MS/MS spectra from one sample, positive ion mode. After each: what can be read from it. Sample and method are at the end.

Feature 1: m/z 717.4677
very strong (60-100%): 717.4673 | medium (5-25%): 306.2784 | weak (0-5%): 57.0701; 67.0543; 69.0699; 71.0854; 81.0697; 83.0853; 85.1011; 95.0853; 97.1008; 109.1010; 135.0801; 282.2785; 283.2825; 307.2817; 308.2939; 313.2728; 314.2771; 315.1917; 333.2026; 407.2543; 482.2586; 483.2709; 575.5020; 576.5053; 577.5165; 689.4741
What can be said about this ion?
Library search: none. Formula: undetermined. Fragments with one fitting formula: 135.0801 C9H11O+, 109.1010 C8H13+, 95.0853 C7H11+, 83.0853 C6H11+, 81.0697 C6H9+, 71.0854 C5H11+, 69.0699 C5H9+, 67.0543 C5H7+, 57.0701 C4H9+. Retention 448 s.

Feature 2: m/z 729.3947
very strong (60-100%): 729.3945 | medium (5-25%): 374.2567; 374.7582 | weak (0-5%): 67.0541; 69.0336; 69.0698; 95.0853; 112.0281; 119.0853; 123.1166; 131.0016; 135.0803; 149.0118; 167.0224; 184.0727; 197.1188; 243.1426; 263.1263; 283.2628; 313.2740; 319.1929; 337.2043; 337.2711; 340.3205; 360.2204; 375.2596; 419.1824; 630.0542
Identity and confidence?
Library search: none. Formula: undetermined. Fragments with one fitting formula: 135.0803 C9H11O+, 123.1166 C9H15+, 119.0853 C9H11+, 95.0853 C7H11+, 69.0698 C5H9+, 69.0336 C4H5O+, 67.0541 C5H7+. Retention 452 s.

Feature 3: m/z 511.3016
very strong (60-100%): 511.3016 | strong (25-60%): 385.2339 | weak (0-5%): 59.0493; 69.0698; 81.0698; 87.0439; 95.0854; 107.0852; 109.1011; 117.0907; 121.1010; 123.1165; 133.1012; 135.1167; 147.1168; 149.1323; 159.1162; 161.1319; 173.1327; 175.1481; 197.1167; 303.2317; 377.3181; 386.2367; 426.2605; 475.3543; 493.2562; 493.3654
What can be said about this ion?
Ion C29H44NaO6+, likely [M+Na]+ of C29H44O6; structure open. Likely class: Steroids and steroid derivatives. Retention 457 s.
Candidates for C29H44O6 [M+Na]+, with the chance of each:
- CC(C)C1=CC(=O)OC1C(O)C(C)C1CCC2C3CC(=O)C4CC(O)C(O)CC4(C)C3CCC12C 34%
- not listed 66%
Peak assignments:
- 511.3016: C29H44NaO6+ precursor
- 385.2339: C22H34NaO4+
- 147.1168: C11H15+
- 135.1167: C10H15+
- 123.1165: C9H15+
- 109.1011: C8H13+
- 107.0852: C8H11+
- 95.0854: C7H11+
- 81.0698: C6H9+
- 69.0698: C5H9+
- 59.0493: C3H7O+

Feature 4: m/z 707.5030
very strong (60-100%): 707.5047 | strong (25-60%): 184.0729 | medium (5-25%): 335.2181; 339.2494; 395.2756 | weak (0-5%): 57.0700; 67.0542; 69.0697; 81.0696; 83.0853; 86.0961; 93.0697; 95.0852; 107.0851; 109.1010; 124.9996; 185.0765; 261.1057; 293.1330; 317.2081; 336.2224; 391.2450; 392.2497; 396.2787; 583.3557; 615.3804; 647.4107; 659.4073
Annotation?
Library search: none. Formula: undetermined. Fragments with one fitting formula: 109.1010 C8H13+, 95.0852 C7H11+, 86.0961 C5H12N+, 81.0696 C6H9+, 69.0697 C5H9+. Retention 470 s.

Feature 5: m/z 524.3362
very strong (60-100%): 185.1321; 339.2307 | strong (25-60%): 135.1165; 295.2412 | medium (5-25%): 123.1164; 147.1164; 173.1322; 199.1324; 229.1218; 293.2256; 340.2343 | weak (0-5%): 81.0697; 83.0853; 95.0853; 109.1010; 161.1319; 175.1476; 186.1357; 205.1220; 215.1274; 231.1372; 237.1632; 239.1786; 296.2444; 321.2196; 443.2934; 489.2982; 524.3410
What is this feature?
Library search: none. Tentative formulas, best first: C32H46NO5+ 0.79. Assuming C32H46NO5+: fragments: 339.2307 C23H31O2+, 321.2196 C23H29O+, 295.2412 C22H31+, 293.2256 C22H29+, 229.1218 C15H17O2+, 199.1324 C11H19O3+, 185.1321 C14H17+, 173.1322 C13H17+, 147.1164 C11H15+, 135.1165 C10H15+, 123.1164 C9H15+, 81.0697 C6H9+. Retention 470 s.

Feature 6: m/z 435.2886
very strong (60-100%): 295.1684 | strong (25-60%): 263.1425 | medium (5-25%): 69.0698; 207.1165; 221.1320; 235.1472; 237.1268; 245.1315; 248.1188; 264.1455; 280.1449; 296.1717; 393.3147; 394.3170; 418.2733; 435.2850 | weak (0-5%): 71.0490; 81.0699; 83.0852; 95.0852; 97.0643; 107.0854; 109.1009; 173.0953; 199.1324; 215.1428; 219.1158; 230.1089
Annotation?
Ion formula probably C29H39O3+. Retention 472 s.
Peak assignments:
- 435.2850: C29H39O3+ precursor
- 295.1684: C20H23O2+
- 263.1425: C19H19O+
- 245.1315: C19H17+
- 237.1268: C17H17O+
- 235.1472: C18H19+
- 221.1320: C17H17+
- 215.1428: C15H19O+
- 207.1165: C16H15+
- 199.1324: C11H19O3+
- 71.0490: C4H7O+
- 69.0698: C5H9+

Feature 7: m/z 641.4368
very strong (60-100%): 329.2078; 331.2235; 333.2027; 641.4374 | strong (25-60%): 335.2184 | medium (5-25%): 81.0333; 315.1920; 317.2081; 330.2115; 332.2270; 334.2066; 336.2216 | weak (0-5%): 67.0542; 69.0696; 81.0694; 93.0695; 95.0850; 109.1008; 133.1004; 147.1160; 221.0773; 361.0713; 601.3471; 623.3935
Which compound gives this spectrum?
Ion formula probably C39H61O7+. This scan alone may not settle the call. Retention 483 s.

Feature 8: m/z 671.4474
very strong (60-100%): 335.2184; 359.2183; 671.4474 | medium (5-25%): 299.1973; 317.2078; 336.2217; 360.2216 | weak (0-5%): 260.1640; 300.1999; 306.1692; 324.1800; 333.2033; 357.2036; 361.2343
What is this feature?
Ion formula probably C38H64NaO8+. This scan alone may not settle the call. Retention 494 s.
Peak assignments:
- 671.4474: C38H64NaO8+ precursor
- 359.2183: C20H32NaO4+
- 335.2184: C18H32NaO4+
- 317.2078: C18H30NaO3+
- 299.1973: C18H28NaO2+

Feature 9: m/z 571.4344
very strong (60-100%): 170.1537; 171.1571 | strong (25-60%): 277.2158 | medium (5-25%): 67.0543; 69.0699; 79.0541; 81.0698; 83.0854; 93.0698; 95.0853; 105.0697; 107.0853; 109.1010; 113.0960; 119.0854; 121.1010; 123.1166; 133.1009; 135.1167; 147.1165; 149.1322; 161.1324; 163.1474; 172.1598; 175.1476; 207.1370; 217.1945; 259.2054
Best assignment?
Ion formula probably C36H59O5+. Another ion of the same compound would help confirm this. Retention 504 s.

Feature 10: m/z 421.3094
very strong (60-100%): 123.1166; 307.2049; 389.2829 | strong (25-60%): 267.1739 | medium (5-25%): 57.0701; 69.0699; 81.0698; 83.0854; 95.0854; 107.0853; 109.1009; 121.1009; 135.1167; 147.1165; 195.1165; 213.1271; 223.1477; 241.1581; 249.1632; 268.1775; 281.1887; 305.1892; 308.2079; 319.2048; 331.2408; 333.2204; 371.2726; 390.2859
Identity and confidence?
Ion formula probably C29H41O2+. Retention 506 s.
Peak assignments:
- 389.2829: C28H37O+ (CH4O lost)
- 371.2726: C28H35+ (CH6O2 lost)
- 333.2204: C24H29O+ (C5H12O lost)
- 331.2408: C25H31+ (C4H10O2 lost)
- 319.2048: C23H27O+
- 307.2049: C22H27O+
- 305.1892: C22H25O+
- 281.1887: C20H25O+
- 267.1739: C19H23O+
- 249.1632: C19H21+
- 241.1581: C17H21O+
- 223.1477: C17H19+
- 213.1271: C15H17O+
- 195.1165: C15H15+
- 147.1165: C11H15+
- 135.1167: C10H15+
- 123.1166: C9H15+
- 109.1009: C8H13+
- 107.0853: C8H11+
- 95.0854: C7H11+
- 83.0854: C6H11+
- 81.0698: C6H9+
- 69.0699: C5H9+
- 57.0701: C4H9+

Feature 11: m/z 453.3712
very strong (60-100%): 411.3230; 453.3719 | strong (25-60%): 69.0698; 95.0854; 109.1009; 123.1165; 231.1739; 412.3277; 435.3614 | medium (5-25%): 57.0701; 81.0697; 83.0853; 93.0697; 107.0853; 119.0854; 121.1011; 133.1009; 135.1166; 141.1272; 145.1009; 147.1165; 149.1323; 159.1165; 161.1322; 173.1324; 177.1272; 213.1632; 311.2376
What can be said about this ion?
The ion is C31H49O2+. Retention 543 s.
Peak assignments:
- 453.3719: C31H49O2+ precursor
- 435.3614: C31H47O+ (H2O lost)
- 231.1739: C16H23O+
- 213.1632: C16H21+
- 177.1272: C12H17O+
- 173.1324: C13H17+
- 161.1322: C12H17+
- 159.1165: C12H15+
- 149.1323: C11H17+
- 147.1165: C11H15+
- 145.1009: C11H13+
- 141.1272: C9H17O+
- 135.1166: C10H15+
- 133.1009: C10H13+
- 123.1165: C9H15+
- 119.0854: C9H11+
- 109.1009: C8H13+
- 107.0853: C8H11+
- 95.0854: C7H11+
- 93.0697: C7H9+
- 83.0853: C6H11+
- 81.0697: C6H9+
- 69.0698: C5H9+
- 57.0701: C4H9+

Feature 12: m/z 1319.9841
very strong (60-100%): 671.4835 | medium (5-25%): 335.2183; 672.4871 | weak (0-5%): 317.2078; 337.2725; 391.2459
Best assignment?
Ion formula probably C78H136NaO14+. Another ion of the same compound would help confirm this. Much of the strong signal is not assigned to this ion. Retention 554 s.

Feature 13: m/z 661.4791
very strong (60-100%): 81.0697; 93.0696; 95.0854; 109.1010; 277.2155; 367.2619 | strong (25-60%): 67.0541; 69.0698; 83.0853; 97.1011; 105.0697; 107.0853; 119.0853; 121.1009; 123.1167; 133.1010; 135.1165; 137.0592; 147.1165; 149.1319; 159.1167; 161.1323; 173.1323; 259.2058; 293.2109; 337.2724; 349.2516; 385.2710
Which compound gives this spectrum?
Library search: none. Tentative formulas, best first: C43H65O5+ 0.13. Fragments with one fitting formula: 173.1323 C13H17+, 161.1323 C12H17+, 159.1167 C12H15+, 149.1319 C11H17+, 147.1165 C11H15+, 135.1165 C10H15+, 133.1010 C10H13+, 123.1167 C9H15+, 119.0853 C9H11+, 109.1010 C8H13+, 107.0853 C8H11+, 105.0697 C8H9+, 97.1011 C7H13+, 95.0854 C7H11+, 93.0696 C7H9+, 83.0853 C6H11+, 81.0697 C6H9+, 69.0698 C5H9+, 67.0541 C5H7+. Retention 565 s.

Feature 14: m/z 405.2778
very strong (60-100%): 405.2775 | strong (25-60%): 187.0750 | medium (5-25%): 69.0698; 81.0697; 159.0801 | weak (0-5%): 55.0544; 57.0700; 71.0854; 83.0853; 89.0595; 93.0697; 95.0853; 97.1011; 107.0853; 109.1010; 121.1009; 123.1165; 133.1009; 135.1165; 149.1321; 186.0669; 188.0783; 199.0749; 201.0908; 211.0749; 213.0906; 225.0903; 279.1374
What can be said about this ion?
Ion formula probably C28H37O2+. Retention 569 s.
Peak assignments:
- 405.2775: C28H37O2+ precursor
- 279.1374: C19H19O2+
- 225.0903: C15H13O2+
- 213.0906: C14H13O2+
- 211.0749: C14H11O2+
- 201.0908: C13H13O2+
- 199.0749: C13H11O2+
- 187.0750: C12H11O2+
- 159.0801: C11H11O+
- 149.1321: C11H17+
- 135.1165: C10H15+
- 133.1009: C10H13+
- 123.1165: C9H15+
- 109.1010: C8H13+
- 107.0853: C8H11+
- 97.1011: C7H13+
- 95.0853: C7H11+
- 93.0697: C7H9+
- 83.0853: C6H11+
- 81.0697: C6H9+
- 71.0854: C5H11+
- 69.0698: C5H9+
- 57.0700: C4H9+
- 55.0544: C4H7+

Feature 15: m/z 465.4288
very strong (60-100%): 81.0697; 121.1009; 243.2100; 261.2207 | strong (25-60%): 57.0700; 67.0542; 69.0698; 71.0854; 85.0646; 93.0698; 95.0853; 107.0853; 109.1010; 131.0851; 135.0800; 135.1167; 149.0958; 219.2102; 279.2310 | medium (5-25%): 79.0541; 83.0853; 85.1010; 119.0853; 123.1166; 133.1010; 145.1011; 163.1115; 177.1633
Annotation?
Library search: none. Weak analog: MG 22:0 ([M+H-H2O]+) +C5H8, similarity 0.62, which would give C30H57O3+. Tentative formulas, best first: C30H57O3+ 0.96. Assuming C30H57O3+: peaks explained: 279.2310 C18H31O2+, 243.2100 C18H27+, 219.2102 C16H27+, 177.1633 C13H21+, 163.1115 C11H15O+, 149.0958 C10H13O+, 145.1011 C11H13+, 135.1167 C10H15+, 135.0800 C9H11O+, 133.1010 C10H13+, 131.0851 C10H11+, 123.1166 C9H15+, 119.0853 C9H11+, 109.1010 C8H13+, 107.0853 C8H11+, 95.0853 C7H11+, 93.0698 C7H9+, 85.1010 C6H13+, 85.0646 C5H9O+, 83.0853 C6H11+, 81.0697 C6H9+, 79.0541 C6H7+, 71.0854 C5H11+, 69.0698 C5H9+, 67.0542 C5H7+, 57.0700 C4H9+. Retention 586 s.

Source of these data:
Organism: Alternaria
Instrument: Q Exactive
Study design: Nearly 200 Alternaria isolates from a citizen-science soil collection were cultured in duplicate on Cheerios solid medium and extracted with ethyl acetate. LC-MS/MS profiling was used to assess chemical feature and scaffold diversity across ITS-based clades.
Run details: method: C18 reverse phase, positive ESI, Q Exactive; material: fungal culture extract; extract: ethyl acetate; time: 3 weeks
Study: Chemical and Genetic Fungal Diversity
